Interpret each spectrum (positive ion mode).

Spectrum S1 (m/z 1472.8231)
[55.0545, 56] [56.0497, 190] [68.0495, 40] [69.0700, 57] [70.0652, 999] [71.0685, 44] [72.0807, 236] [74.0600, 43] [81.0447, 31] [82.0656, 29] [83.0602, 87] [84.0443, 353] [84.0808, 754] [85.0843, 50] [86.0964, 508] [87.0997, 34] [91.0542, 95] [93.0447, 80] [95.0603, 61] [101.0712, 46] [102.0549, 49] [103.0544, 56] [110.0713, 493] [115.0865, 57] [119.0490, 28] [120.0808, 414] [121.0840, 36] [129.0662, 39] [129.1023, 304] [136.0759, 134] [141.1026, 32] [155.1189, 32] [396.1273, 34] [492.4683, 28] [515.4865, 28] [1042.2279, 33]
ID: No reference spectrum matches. No formula scored well. Low-mass fragments fit 136.0759 C8H10NO+, 129.1023 C6H13N2O+, 120.0808 C8H10N+, 115.0865 C5H11N2O+, 110.0713 C5H8N3+, 103.0544 C8H7+, 95.0603 C5H7N2+, 93.0447 C5H5N2+, 91.0542 C7H7+, 86.0964 C5H12N+, 84.0808 C5H10N+, 84.0443 C4H6NO+, 83.0602 C4H7N2+, 72.0807 C4H10N+, 70.0652 C4H8N+, 69.0700 C5H9+, 56.0497 C3H6N+, 55.0545 C4H7+. Elutes at 5.4 min.

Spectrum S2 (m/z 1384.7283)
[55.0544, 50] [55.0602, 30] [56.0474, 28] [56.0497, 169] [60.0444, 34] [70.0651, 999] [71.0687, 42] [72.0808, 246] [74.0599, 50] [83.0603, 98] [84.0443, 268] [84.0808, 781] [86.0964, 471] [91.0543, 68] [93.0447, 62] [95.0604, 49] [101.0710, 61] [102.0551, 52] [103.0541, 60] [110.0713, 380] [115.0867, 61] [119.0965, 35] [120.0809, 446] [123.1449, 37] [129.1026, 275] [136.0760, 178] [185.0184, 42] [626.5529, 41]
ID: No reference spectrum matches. No formula scored well. Low-mass fragments fit 136.0760 C8H10NO+, 129.1026 C6H13N2O+, 120.0809 C8H10N+, 115.0867 C5H11N2O+, 110.0713 C5H8N3+, 103.0541 C8H7+, 102.0551 C4H8NO2+, 101.0710 C4H9N2O+, 93.0447 C5H5N2+, 91.0543 C7H7+, 86.0964 C5H12N+, 84.0808 C5H10N+, 84.0443 C4H6NO+, 83.0603 C4H7N2+, 74.0599 C3H8NO+, 72.0808 C4H10N+, 70.0651 C4H8N+, 56.0497 C3H6N+, 55.0544 C4H7+. Elutes at 5.4 min.

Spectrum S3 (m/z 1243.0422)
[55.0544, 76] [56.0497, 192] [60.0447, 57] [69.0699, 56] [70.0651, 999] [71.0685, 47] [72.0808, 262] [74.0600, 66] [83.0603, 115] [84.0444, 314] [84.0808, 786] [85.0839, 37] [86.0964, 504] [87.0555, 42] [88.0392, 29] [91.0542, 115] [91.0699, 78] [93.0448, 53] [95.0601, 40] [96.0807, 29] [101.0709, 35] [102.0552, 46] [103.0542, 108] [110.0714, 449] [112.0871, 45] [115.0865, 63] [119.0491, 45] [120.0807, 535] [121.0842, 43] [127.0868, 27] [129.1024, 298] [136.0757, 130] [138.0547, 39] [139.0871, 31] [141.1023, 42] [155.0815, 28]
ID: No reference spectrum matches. No formula scored well. Low-mass fragments fit 136.0757 C8H10NO+, 129.1024 C6H13N2O+, 120.0807 C8H10N+, 115.0865 C5H11N2O+, 110.0714 C5H8N3+, 103.0542 C8H7+, 93.0448 C5H5N2+, 91.0542 C7H7+, 86.0964 C5H12N+, 84.0808 C5H10N+, 84.0444 C4H6NO+, 83.0603 C4H7N2+, 74.0600 C3H8NO+, 72.0808 C4H10N+, 70.0651 C4H8N+, 69.0699 C5H9+, 60.0447 C2H6NO+, 56.0497 C3H6N+, 55.0544 C4H7+. Elutes at 5.4 min.

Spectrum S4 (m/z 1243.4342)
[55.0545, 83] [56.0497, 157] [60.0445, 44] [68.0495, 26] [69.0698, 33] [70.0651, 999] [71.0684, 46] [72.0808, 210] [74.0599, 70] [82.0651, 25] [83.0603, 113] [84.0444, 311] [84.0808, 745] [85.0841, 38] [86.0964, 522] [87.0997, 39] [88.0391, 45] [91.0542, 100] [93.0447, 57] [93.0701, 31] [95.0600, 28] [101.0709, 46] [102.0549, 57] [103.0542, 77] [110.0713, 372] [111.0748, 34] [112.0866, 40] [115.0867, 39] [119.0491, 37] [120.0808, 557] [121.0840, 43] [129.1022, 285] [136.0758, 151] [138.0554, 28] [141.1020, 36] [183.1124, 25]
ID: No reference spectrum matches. No formula scored well. Low-mass fragments fit 136.0758 C8H10NO+, 129.1022 C6H13N2O+, 120.0808 C8H10N+, 110.0713 C5H8N3+, 103.0542 C8H7+, 102.0549 C4H8NO2+, 93.0447 C5H5N2+, 91.0542 C7H7+, 86.0964 C5H12N+, 84.0808 C5H10N+, 84.0444 C4H6NO+, 83.0603 C4H7N2+, 74.0599 C3H8NO+, 72.0808 C4H10N+, 70.0651 C4H8N+, 56.0497 C3H6N+, 55.0545 C4H7+. Elutes at 5.4 min.

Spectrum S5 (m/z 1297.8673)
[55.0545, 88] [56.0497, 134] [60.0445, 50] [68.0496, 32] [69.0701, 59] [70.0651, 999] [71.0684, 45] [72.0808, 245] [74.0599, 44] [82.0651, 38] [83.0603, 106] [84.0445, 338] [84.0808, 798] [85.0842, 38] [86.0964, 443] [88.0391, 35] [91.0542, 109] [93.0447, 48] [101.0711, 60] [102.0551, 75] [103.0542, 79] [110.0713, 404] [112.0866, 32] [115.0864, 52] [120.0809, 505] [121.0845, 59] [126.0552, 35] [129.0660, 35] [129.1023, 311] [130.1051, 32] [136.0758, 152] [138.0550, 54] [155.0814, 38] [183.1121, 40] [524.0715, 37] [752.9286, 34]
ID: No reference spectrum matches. No formula scored well. Low-mass fragments fit 138.0550 C7H8NO2+, 136.0758 C8H10NO+, 129.1023 C6H13N2O+, 120.0809 C8H10N+, 115.0864 C5H11N2O+, 110.0713 C5H8N3+, 103.0542 C8H7+, 102.0551 C4H8NO2+, 101.0711 C4H9N2O+, 91.0542 C7H7+, 86.0964 C5H12N+, 84.0808 C5H10N+, 84.0445 C4H6NO+, 83.0603 C4H7N2+, 72.0808 C4H10N+, 70.0651 C4H8N+, 69.0701 C5H9+, 56.0497 C3H6N+, 55.0545 C4H7+. Elutes at 5.3 min.

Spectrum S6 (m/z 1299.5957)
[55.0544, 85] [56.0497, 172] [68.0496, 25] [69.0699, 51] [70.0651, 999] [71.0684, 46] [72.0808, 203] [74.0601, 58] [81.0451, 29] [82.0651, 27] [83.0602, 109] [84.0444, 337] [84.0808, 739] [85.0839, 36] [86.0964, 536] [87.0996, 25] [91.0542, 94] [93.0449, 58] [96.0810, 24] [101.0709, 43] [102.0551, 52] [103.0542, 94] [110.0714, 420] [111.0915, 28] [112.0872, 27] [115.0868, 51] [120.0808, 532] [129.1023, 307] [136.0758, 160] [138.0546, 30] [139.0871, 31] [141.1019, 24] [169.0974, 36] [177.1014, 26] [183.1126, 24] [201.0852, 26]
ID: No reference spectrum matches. No formula scored well. Low-mass fragments fit 136.0758 C8H10NO+, 129.1023 C6H13N2O+, 120.0808 C8H10N+, 115.0868 C5H11N2O+, 110.0714 C5H8N3+, 103.0542 C8H7+, 102.0551 C4H8NO2+, 93.0449 C5H5N2+, 91.0542 C7H7+, 86.0964 C5H12N+, 84.0808 C5H10N+, 84.0444 C4H6NO+, 83.0602 C4H7N2+, 74.0601 C3H8NO+, 72.0808 C4H10N+, 70.0651 C4H8N+, 69.0699 C5H9+, 56.0497 C3H6N+, 55.0544 C4H7+. Elutes at 5.4 min.

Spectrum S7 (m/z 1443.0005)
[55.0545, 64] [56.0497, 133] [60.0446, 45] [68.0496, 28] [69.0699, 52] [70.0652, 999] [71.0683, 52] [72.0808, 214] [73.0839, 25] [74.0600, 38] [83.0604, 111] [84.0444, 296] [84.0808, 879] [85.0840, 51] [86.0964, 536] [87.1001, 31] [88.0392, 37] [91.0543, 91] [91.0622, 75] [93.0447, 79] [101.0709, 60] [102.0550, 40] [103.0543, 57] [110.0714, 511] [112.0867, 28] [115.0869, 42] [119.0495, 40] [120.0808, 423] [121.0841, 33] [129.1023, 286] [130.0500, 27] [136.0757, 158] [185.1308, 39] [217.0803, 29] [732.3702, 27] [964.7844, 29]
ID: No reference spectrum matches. No formula scored well. Low-mass fragments fit 136.0757 C8H10NO+, 129.1023 C6H13N2O+, 120.0808 C8H10N+, 110.0714 C5H8N3+, 103.0543 C8H7+, 101.0709 C4H9N2O+, 93.0447 C5H5N2+, 91.0543 C7H7+, 86.0964 C5H12N+, 84.0808 C5H10N+, 84.0444 C4H6NO+, 83.0604 C4H7N2+, 72.0808 C4H10N+, 70.0652 C4H8N+, 69.0699 C5H9+, 56.0497 C3H6N+, 55.0545 C4H7+. Elutes at 5.4 min.

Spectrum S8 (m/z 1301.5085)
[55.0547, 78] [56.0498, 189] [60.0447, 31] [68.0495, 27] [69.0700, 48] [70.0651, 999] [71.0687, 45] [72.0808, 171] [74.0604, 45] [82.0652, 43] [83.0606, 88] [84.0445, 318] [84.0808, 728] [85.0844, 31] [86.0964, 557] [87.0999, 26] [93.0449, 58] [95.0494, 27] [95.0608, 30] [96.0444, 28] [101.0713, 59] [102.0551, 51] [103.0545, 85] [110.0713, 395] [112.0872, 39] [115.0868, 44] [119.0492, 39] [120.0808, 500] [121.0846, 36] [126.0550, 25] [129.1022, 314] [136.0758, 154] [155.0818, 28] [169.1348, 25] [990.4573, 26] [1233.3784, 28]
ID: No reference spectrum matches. No formula scored well. Low-mass fragments fit 136.0758 C8H10NO+, 129.1022 C6H13N2O+, 120.0808 C8H10N+, 110.0713 C5H8N3+, 103.0545 C8H7+, 102.0551 C4H8NO2+, 101.0713 C4H9N2O+, 93.0449 C5H5N2+, 86.0964 C5H12N+, 84.0808 C5H10N+, 84.0445 C4H6NO+, 83.0606 C4H7N2+, 72.0808 C4H10N+, 70.0651 C4H8N+, 56.0498 C3H6N+, 55.0547 C4H7+. Elutes at 5.3 min.

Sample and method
Source: Mus musculus
Mass spectrometer: Q Exactive
Preparation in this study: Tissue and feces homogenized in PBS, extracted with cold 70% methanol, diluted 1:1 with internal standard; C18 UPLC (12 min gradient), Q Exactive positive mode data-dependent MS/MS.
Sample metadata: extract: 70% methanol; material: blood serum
Title: BAAT knockout mouse metabolome
MassIVE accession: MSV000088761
